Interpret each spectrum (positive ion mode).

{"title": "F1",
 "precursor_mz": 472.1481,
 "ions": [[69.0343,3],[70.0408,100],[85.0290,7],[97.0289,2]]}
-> Ion formula probably C20H27ClN3O8+. Confidence 0.78. CE 27.5.

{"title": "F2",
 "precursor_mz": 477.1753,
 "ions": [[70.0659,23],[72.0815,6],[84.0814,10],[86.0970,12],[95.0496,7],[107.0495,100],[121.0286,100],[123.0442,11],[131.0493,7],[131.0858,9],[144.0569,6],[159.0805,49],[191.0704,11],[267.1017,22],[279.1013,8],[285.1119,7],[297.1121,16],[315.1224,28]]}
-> Losses from the precursor: C6H10O5 to 315.1224, C6H12O6 to 297.1121. Small ions: 159.0805 C11H11O+, 123.0442 C7H7O2+, 107.0495 C7H7O+, 86.0970 C5H12N+, 84.0814 C5H10N+. CE 27.5.

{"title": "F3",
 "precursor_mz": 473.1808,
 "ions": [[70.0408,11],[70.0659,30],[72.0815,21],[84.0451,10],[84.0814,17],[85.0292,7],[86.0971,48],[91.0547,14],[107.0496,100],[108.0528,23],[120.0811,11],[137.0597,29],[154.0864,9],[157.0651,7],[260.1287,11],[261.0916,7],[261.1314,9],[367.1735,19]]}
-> Small ions: 120.0811 C8H10N+, 107.0496 C7H7O+, 91.0547 C7H7+, 86.0971 C5H12N+, 84.0814 C5H10N+. Possible markers: 86.0971 (leucine or isoleucine immonium), 84.0814 (lysine or pipecolate immonium). CE 27.5.

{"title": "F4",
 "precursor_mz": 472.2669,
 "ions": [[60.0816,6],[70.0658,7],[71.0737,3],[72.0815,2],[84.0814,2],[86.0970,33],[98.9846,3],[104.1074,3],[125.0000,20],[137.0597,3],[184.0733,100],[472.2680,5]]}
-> Formula candidates: C25H39NNaO6+ (score 0.20, explains 80%). Small ions: 86.0970 C5H12N+, 70.0658 C4H8N+. CE 27.5.

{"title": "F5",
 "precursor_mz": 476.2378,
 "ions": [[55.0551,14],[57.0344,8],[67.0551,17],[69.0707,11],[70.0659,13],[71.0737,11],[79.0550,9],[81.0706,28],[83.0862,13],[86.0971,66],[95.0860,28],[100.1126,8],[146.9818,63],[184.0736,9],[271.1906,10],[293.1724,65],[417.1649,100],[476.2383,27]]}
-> Peaks explained: 417.1649 C17H31NaO8P+, 86.0971 C5H12N+. Tentatively the lipid PC 12:0 (C20H40NO8P, [M+Na]+). Confidence 0.58. CE 27.5.

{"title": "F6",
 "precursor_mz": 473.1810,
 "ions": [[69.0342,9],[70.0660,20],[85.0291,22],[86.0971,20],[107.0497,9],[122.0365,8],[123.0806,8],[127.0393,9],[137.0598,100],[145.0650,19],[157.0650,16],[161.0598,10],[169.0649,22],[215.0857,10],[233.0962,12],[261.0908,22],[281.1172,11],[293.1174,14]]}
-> Losses from the precursor: C6H12O6 to 293.1174. Small ions: 127.0393 C6H7O3+, 123.0806 C8H11O+, 107.0497 C7H7O+, 86.0971 C5H12N+, 85.0291 C4H5O2+. Possible markers: 86.0971 (leucine or isoleucine immonium). CE 27.5.

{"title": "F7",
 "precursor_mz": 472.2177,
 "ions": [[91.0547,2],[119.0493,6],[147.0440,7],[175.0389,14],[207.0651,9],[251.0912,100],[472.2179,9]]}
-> Assigned ions: 251.0912 C13H15O5+, 207.0651 C11H11O4+, 175.0389 C10H7O3+, 147.0440 C9H7O2+, 119.0493 C8H7O+. [M]+ of C22H34NO10; a weak lead is COc1cc(C=CC(=O)OCC[N+](C)(C)C)cc(OC)c1OC1OC(CO)C(O)C(O)C1O or something close to it. Class: Cinnamic acids and derivatives. Confidence 0.57. CE 27.5.
Ranked candidates for C22H34NO10 [M]+: COc1cc(C=CC(=O)OCC[N+](C)(C)C)cc(OC)c1OC1OC(CO)C(O)C(O)C1O 0.57; other 0.43

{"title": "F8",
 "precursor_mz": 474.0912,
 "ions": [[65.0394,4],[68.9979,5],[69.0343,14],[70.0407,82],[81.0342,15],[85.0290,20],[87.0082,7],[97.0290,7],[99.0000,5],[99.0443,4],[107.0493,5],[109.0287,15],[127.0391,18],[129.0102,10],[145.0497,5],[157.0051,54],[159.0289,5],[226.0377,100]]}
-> Small ions: 127.0391 C6H7O3+, 109.0287 C6H5O2+, 97.0290 C5H5O2+, 85.0290 C4H5O2+, 81.0342 C5H5O+. CE 27.5.

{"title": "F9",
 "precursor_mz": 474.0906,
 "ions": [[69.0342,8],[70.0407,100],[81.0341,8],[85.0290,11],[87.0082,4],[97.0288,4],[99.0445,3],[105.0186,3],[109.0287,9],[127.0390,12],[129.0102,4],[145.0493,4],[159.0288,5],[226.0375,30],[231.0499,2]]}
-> Small ions: 127.0390 C6H7O3+, 109.0287 C6H5O2+, 85.0290 C4H5O2+, 81.0341 C5H5O+. CE 27.5.

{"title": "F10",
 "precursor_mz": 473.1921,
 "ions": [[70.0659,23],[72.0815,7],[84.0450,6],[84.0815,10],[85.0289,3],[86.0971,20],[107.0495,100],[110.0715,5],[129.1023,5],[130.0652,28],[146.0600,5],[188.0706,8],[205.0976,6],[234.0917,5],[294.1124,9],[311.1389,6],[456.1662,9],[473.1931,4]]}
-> Ion formula probably C24H29N2O8+. Confidence 0.53. CE 27.5.

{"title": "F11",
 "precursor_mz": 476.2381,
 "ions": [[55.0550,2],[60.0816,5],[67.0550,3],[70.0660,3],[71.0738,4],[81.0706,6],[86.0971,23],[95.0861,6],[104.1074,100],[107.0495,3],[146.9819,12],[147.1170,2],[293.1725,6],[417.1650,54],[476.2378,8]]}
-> Main product ions: 417.1650 C17H31NaO8P+, 146.9819 C2H5NaO4P+, 104.1074 C5H14NO+, 86.0971 C5H12N+. C20H40NNaO8P+; most likely C20H40NO8P as [M+Na]+. No structure assigned. Class: Glycerophospholipids. Confidence 0.90. CE 27.5.

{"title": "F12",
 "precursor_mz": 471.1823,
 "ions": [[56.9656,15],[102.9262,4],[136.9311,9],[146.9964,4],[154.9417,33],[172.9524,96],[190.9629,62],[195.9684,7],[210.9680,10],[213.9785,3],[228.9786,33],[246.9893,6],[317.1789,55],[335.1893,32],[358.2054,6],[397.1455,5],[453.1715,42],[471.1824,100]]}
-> Reads as iron adduct ion (FeC17H39N2O7S+). Confidence 0.50. CE 27.5.

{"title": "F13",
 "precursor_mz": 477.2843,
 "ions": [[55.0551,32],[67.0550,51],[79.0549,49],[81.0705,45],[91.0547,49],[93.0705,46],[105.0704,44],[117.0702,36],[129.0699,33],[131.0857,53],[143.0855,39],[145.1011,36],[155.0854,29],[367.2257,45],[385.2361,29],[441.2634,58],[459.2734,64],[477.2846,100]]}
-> The ion is C27H41O7+. Confidence 0.96. CE 27.5.

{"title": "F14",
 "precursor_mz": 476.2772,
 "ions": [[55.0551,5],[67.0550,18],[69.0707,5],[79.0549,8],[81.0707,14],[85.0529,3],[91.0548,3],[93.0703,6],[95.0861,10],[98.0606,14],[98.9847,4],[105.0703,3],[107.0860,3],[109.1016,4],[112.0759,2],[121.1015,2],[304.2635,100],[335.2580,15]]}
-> Likely GP-NAE 18:3, CCC=CCC=CCC=CCCCCCCCC(=O)NCCOP(=O)(O)OCC(O)CO or a close isomer (C23H42NO7P, [M+H]+). Confidence 0.71. CE 27.5.
Ranked candidates for C23H42NO7P [M+H]+: GP-NAE 18:3, CCC=CCC=CCC=CCCCCCCCC(=O)NCCOP(=O)(O)OCC(O)CO 0.71; other 0.29

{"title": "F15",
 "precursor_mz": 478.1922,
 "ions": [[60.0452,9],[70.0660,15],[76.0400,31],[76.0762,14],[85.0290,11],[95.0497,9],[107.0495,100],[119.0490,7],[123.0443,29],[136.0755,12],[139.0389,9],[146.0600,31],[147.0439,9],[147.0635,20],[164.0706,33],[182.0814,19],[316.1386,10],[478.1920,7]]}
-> Ion formula probably C20H32NO12+. Confidence 0.78. CE 27.5.

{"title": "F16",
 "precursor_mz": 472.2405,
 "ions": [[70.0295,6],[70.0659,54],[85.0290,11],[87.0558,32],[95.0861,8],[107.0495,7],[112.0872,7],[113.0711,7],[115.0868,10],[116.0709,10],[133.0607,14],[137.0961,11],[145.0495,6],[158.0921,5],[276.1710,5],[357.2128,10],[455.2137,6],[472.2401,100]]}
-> C20H34N5O8+; most likely C20H33N5O8 as [M+H]+. No structure assigned. Confidence 0.77. CE 27.5.
Ranked candidates for C20H33N5O8 [M+H]+: N=C(N)NCCCC(NC(=O)C=CCCCCCCC(=O)O)C(=O)NC(CC(=O)O)C(=O)O (in silico) 0.11; N=C(N)NCCCC(NC(=O)C=CCCCCCCC(=O)NC(CC(=O)O)C(=O)O)C(=O)O (in silico) 0.03; other 0.86

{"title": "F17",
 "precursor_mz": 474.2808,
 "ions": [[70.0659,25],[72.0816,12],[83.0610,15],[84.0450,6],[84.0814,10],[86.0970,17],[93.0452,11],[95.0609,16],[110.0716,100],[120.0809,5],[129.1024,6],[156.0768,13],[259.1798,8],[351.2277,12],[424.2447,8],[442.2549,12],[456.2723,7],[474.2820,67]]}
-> Formula candidates: C22H40N3O8+ (score 0.81, explains 84%). The first would be C22H39N3O8 as [M+H]+. If C22H40N3O8+: fragment formulas: 110.0716 C5H8N3+, 70.0659 C4H8N+. Losses from the precursor: CH4O to 442.2549. CE 27.5.

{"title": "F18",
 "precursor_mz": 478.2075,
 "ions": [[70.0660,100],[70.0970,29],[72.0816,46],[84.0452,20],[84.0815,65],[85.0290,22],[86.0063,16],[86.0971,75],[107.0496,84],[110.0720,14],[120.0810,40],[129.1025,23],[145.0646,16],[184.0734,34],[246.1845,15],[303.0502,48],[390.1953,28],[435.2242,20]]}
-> Small ions: 129.1025 C6H13N2O+, 120.0810 C8H10N+, 107.0496 C7H7O+, 86.0971 C5H12N+, 84.0815 C5H10N+. Possible markers: 120.0810 (phenylalanine immonium), 84.0815 (lysine or pipecolate immonium). CE 27.5.

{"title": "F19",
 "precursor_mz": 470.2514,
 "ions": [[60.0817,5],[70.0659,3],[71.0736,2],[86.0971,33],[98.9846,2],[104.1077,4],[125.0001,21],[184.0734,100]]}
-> Tentatively the lipid LPC 12:1;O2 (C20H40NO9P, [M+H]+). Confidence 0.54. CE 27.5.

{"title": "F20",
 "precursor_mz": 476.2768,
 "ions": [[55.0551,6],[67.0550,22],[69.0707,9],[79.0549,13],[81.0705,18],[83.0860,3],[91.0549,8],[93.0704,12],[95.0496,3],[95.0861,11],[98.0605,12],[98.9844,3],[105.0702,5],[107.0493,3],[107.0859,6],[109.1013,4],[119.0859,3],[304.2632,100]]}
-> Fragments: 93.0704 C7H9+, 81.0705 C6H9+, 79.0549 C6H7+, 67.0550 C5H7+. The ion is C23H43NO7P+. CE 27.5.

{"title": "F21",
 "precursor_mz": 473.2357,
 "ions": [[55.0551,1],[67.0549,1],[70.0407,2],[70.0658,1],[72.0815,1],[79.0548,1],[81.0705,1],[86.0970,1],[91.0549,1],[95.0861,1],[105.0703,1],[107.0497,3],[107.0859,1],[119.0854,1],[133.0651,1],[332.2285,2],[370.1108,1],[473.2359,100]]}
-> Small ions: 107.0497 C7H7O+, 91.0549 C7H7+, 81.0705 C6H9+, 70.0658 C4H8N+, 67.0549 C5H7+. Possible markers: 91.0549 (benzyl or tropylium), 70.0658 (proline immonium). CE 27.5.

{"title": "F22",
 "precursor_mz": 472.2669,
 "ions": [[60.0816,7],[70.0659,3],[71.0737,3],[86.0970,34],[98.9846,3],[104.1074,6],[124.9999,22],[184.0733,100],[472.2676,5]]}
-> Formula candidates: C20H43NO9P+ (score 0.61, explains 83%); C25H39NNaO6+ (score 0.30, explains 83%); C22H43KNO7+ (score 0.08, explains 83%). The first would be C20H42NO9P as [M+H]+. Small ions: 104.1074 C5H14NO+, 86.0970 C5H12N+. CE 27.5.

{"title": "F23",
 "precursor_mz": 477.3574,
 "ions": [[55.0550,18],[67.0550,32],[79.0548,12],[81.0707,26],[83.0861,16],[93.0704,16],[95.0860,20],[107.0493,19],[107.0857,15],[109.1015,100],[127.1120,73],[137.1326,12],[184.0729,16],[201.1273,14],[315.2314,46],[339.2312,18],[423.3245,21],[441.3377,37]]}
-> Ion formula probably C29H49O5+. Confidence 0.83. CE 27.5.

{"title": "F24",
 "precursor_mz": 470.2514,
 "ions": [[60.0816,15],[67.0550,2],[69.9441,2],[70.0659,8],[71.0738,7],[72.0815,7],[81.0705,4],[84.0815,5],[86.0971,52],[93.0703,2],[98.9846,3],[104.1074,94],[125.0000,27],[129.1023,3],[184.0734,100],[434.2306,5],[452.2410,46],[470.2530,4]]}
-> Peaks explained: 452.2410 C20H39NO8P+, 184.0734 C5H15NO4P+, 104.1074 C5H14NO+, 86.0971 C5H12N+. Tentatively the lipid LPC 12:1;O2 (C20H40NO9P, [M+H]+). Confidence 0.54. CE 27.5.

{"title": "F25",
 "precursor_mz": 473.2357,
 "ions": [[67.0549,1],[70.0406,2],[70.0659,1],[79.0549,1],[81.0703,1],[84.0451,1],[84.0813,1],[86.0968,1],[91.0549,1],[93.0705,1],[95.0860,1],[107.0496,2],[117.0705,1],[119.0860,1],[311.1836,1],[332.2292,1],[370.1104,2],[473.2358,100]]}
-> Losses from the precursor: C6H10O5 to 311.1836. Small ions: 107.0496 C7H7O+, 91.0549 C7H7+, 81.0703 C6H9+, 79.0549 C6H7+, 70.0406 C2H4N3+. Possible markers: 91.0549 (benzyl or tropylium). CE 27.5.

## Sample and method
Species named by the depositors: Cucurbita moschata
MS platform: Q Exactive
Study: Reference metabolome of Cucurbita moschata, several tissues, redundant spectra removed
